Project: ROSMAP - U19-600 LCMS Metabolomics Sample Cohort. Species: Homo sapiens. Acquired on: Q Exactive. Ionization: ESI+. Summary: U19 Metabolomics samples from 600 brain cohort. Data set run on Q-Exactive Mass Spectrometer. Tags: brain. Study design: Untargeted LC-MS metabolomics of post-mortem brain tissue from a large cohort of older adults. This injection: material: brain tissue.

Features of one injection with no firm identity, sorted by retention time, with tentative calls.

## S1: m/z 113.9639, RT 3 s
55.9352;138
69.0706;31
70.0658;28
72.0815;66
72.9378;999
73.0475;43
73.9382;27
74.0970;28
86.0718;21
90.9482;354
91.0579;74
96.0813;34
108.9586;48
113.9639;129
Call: Probably not a sample metabolite as such: iron adduct ion, FeC2H4NO+. Estimated probability 0.97.

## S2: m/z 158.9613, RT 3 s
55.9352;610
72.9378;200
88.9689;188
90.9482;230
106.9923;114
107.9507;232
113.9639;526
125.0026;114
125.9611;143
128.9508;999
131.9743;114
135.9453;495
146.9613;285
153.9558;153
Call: Reads as inorganic or metal-containing ion. Estimated probability 0.80.

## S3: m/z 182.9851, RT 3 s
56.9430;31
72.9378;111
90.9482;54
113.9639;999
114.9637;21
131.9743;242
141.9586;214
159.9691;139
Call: Reads as inorganic or metal-containing ion. Estimated probability 0.80.

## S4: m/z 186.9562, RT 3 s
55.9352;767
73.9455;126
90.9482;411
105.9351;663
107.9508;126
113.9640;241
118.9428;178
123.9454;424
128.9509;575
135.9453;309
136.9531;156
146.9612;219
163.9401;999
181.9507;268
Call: Reads as inorganic or metal-containing ion. Estimated probability 0.80.

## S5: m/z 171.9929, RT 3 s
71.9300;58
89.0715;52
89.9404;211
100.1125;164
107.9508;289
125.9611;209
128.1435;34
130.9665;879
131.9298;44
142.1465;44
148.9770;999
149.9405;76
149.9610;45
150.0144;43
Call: Reads as inorganic or metal-containing ion. Estimated probability 0.80.

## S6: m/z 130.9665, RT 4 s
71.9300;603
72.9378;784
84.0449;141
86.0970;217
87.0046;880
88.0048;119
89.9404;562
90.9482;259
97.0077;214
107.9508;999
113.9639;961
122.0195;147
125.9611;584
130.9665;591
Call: Probably not a sample metabolite as such: iron adduct ion, FeC2H5NO2+. Estimated probability 0.97.

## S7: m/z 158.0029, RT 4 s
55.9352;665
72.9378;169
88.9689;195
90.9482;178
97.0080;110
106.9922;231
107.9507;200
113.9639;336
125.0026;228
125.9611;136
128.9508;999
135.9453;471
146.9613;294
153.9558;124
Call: Reads as inorganic or metal-containing ion. Estimated probability 0.80.

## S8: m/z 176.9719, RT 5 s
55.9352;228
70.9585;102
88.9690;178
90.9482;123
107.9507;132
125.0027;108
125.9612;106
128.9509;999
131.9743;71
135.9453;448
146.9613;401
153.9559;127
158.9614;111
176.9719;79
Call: Reads as inorganic or metal-containing ion. Estimated probability 0.80.

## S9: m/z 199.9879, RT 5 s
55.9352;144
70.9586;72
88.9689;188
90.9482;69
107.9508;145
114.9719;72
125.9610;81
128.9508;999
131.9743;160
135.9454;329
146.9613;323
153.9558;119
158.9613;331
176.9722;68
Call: Reads as inorganic or metal-containing ion. Estimated probability 0.80.

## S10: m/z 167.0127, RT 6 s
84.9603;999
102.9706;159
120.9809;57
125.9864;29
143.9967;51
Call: Reads as inorganic or metal-containing ion. Estimated probability 0.80.

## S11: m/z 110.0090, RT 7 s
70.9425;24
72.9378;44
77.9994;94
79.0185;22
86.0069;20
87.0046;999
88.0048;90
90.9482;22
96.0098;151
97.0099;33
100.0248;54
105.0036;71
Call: Probably not a sample metabolite as such: magnesium adduct ion, MgC3H4NO2+. Estimated probability 0.94.

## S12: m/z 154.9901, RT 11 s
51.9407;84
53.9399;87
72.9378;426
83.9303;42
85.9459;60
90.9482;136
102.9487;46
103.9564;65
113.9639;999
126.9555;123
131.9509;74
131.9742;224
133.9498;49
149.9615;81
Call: Reads as inorganic or metal-containing ion. Estimated probability 0.80.

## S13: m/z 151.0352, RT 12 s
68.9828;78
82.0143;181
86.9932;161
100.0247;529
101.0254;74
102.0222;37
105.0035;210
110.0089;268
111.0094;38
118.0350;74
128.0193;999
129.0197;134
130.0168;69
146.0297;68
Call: Probably not a sample metabolite as such: magnesium adduct ion, MgC5H7N2O2+. Estimated probability 0.79.

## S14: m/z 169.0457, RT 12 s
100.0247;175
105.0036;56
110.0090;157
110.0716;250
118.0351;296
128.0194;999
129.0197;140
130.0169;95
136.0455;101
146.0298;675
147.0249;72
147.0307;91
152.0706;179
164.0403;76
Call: Probably not a sample metabolite as such: magnesium adduct ion, MgC5H9N2O3+. This scan alone may not settle the call. Estimated probability 0.91.

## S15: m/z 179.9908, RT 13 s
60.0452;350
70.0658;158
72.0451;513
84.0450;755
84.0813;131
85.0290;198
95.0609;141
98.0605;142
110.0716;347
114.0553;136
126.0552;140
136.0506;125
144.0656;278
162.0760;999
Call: Reads as inorganic or metal-containing ion. This scan alone may not settle the call. Estimated probability 0.78.

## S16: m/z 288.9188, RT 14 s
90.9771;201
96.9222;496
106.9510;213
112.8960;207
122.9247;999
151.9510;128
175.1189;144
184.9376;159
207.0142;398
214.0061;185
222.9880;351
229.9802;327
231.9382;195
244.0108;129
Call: Reads as inorganic or metal-containing ion. Estimated probability 0.80.

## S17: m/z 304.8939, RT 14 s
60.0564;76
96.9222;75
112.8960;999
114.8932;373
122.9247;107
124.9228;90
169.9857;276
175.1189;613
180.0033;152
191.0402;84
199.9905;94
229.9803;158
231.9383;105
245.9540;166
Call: Reads as inorganic or metal-containing ion. This scan alone may not settle the call. Estimated probability 0.64.

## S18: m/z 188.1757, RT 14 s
70.0658;697 [C4H8N+]
72.0815;999 [C4H10N+]
74.0719;154
84.0450;248 [C4H6NO+]
84.0814;541 [C5H10N+]
100.0761;675 [C5H10NO+ (C4H12N2 lost)]
116.0709;234
117.1025;136 [C5H13N2O+ (C4H9N lost)]
129.1023;166 [C6H13N2O+ (C3H9N lost)]
130.0500;139
130.0864;369
144.1132;156 [C6H14N3O+ (C3H8 lost)]
171.1492;430 [C9H19N2O+ (NH3 lost)]
188.1757;368 [C9H22N3O+ precursor]
Call: Likely N1-Acetylspermidine, CC(=O)NCCCNCCCCN (C9H21N3O, [M+H]+). Estimated probability 0.75.
Possible structures for C9H21N3O [M+H]+ (probability): N1-Acetylspermidine, CC(=O)NCCCNCCCCN 0.75 | N8-Acetylspermidine, CC(=O)NCCCCNCCCN 0.03 | something else 0.22

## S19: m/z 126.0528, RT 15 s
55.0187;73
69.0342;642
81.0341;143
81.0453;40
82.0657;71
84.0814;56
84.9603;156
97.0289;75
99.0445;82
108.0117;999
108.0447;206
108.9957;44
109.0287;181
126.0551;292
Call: Tentative composition C4H9NNaO2+. Another ion of the same compound would help confirm this.

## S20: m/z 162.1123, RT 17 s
60.0816;206 [C3H10N+]
69.0342;164 [C4H5O+ (C3H11NO2 lost)]
70.0658;58 [C4H8N+ (C3H8O3 lost)]
84.0450;124 [C4H6NO+ (C3H10O2 lost)]
85.0290;304 [C4H5O2+ (C3H11NO lost)]
97.0289;57
98.0605;71 [C5H8NO+ (C2H8O2 lost)]
100.0220;73
102.0918;63 [C5H12NO+ (C2H4O2 lost)]
103.0394;274 [C4H7O3+ (C3H9N lost)]
116.0709;94 [C5H10NO2+ (C2H6O lost)]
120.9663;376
127.0391;57
162.1124;999 [C7H16NO3+ precursor]
Call: The ion is C7H16NO3+. Estimated probability 1.00.

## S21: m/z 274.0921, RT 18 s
84.0450;382 [C4H6NO+]
97.0287;223 [C5H5O2+]
113.0002;417
113.0711;324
121.0286;999 [C7H5O2+]
122.0602;661 [C7H8NO+]
130.0500;836 [C5H8NO3+]
133.9661;230
147.0764;540
151.0392;201 [C8H7O3+]
167.0337;375 [C8H7O4+]
172.9527;242
197.0446;243 [C9H9O5+ (C2H7NO2 lost)]
220.0368;508 [C11H8O5+•]
Call: Tentative composition C11H16NO7+. Estimated probability 0.89.
Possible structures (probability): N-acetylneuraminate, CC(=O)NC1C(O)CC(O)(C(=O)O)OC1C(O)C(O)CO as [M+H-2H2O]+ 0.30 | 5-N-Acetyl-2-deoxy-2,3-didehydro-neuraminic acid, CC(=O)NC1C(O)C=C(C(=O)O)OC1C(O)C(O)CO as [M+H-H2O]+ 0.11 | CC1=NC2C(C=C(C(=O)O)OC2C(O)C(O)CO)O1 as [M+H]+ 0.03 | something else 0.56

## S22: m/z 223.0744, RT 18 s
56.0503;64 [C3H6N+]
88.0221;330 [C3H6NS+]
103.0394;112 [C4H7O3+]
109.0289;71 [C6H5O2+]
127.0391;173 [C6H7O3+ (CH8N2OS lost)]
134.0271;999 [C4H8NO2S+ (C3H7NO2 lost)]
149.0233;81
155.9747;86
171.9217;66
172.9524;78
185.9011;124
200.9722;83
203.9116;60
223.0746;105 [C7H15N2O4S+ precursor]
Call: Likely Cystathionine, NC(CCSCC(N)C(=O)O)C(=O)O (C7H14N2O4S, [M+H]+). Likely class: Carboxylic acids and derivatives. Estimated probability 0.82.
Possible structures for C7H14N2O4S [M+H]+ (probability): Cystathionine, NC(CCSCC(N)C(=O)O)C(=O)O 0.82 | something else 0.18

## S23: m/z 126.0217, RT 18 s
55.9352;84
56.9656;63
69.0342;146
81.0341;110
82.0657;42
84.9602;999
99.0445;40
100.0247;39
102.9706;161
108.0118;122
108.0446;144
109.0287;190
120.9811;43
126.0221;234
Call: The ion is C2H8NO3S+. Much of the strong signal is not assigned to this ion.

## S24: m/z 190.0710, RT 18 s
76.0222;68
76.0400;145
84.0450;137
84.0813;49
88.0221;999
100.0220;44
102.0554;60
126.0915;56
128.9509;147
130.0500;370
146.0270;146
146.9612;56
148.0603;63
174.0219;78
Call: Ion C7H12NO5+, likely [M+H]+ of C7H11NO5; structure open. Much of the strong signal is not assigned to this ion.

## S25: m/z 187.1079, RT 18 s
70.0658;999 [C4H8N+]
72.0815;515 [C4H10N+]
82.0658;284 [C5H8N+]
84.0450;249 [C4H6NO+]
84.0814;267 [C5H10N+]
98.9846;165
101.0238;149 [C4H5O3+ (C4H10N2 lost)]
115.0392;239 [C5H7O3+ (C3H8N2 lost)]
126.0915;381 [C7H12NO+ (CH3NO2 lost)]
128.0708;249 [C6H10NO2+ (C2H5NO lost)]
128.9509;389
130.0500;295 [C5H8NO3+ (C3H7N lost)]
157.0132;198
187.1076;178 [C8H15N2O3+ precursor]
Call: Ion C8H15N2O3+, likely [M+H]+ of C8H14N2O3; structure open. Estimated probability 0.75.

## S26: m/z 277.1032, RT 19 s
70.0658;173 [C4H8N+]
72.0815;115 [C4H10N+]
84.0450;504 [C4H6NO+]
86.0970;121 [C5H12N+]
98.9846;140
102.0554;212 [C4H8NO2+]
127.0390;147 [C6H7O3+]
130.0500;567 [C5H8NO3+]
137.0459;85
142.0264;999 [C6H6O4+•]
148.0604;468 [C5H10NO4+]
163.0614;783 [C6H11O5+]
230.1388;100
258.1335;84
Call: [M+H]+ of C10H16N2O7; best candidate, uncertain: .gamma.-Glutamyl-L-glutamic Acid, NC(CCC(=O)NC(CCC(=O)O)C(=O)O)C(=O)O. Estimated probability 0.58.
Possible structures for C10H16N2O7 [M+H]+ (probability): .gamma.-Glutamyl-L-glutamic Acid, NC(CCC(=O)NC(CCC(=O)O)C(=O)O)C(=O)O 0.58 | Glu-glu, NC(CCC(=O)O)C(=O)NC(CCC(=O)O)C(=O)O 0.11 | 2-[(4-amino-1-carboxy-4-oxobutyl)amino]pentanedioic acid, NC(=O)CCC(NC(CCC(=O)O)C(=O)O)C(=O)O 0.03 | something else 0.28

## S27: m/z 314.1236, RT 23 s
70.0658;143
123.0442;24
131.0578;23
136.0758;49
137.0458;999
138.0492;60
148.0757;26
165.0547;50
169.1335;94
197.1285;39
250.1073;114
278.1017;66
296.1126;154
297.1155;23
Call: Ion C14H20NO7+, likely [M+H]+ of C14H19NO7; structure open.

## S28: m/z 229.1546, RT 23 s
58.0659;16 [C3H8N+]
60.0816;34 [C3H10N+]
70.0658;85 [C4H8N+]
86.0969;23 [C5H12N+]
113.9639;36
114.0552;11 [C5H8NO2+]
124.0758;16 [C7H10NO+]
128.9508;11
141.0006;13
142.0863;131 [C7H12NO2+ (C4H9NO lost)]
170.0811;15 [C8H12NO3+ (C3H9N lost)]
187.9166;14
212.1283;13 [C11H18NO3+ (NH3 lost)]
229.1546;999 [C11H21N2O3+ precursor]
Call: [M]+ of C11H21N2O3; best candidate, uncertain: Tmap, CC(C(=O)N1CCCC1C(=O)[O-])[N+](C)(C)C. Estimated probability 0.66.
Possible structures for C11H20N2O3 [M]+ (probability): Tmap, CC(C(=O)N1CCCC1C(=O)[O-])[N+](C)(C)C 0.66 | something else 0.34

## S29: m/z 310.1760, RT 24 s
70.0658;755 [C4H8N+]
98.0605;220 [C5H8NO+]
116.0709;237 [C5H10NO2+]
126.0551;233 [C6H8NO2+]
132.0114;49
167.1178;56 [C9H15N2O+]
188.0013;47
190.0167;66
195.1127;134 [C10H15N2O2+]
213.1233;999 [C10H17N2O3+ (C5H7NO lost)]
214.1270;121
274.0922;59
292.0482;72
310.1760;350 [C15H24N3O4+ precursor]
Call: [M+H]+ of C15H23N3O4; probably Pro-Pro-Pro, O=C(O)C1CCCN1C(=O)C1CCCN1C(=O)C1CCCN1 or a near isomer. Estimated probability 0.76.
Possible structures for C15H23N3O4 [M+H]+ (probability): Pro-Pro-Pro, O=C(O)C1CCCN1C(=O)C1CCCN1C(=O)C1CCCN1 0.76 | something else 0.24
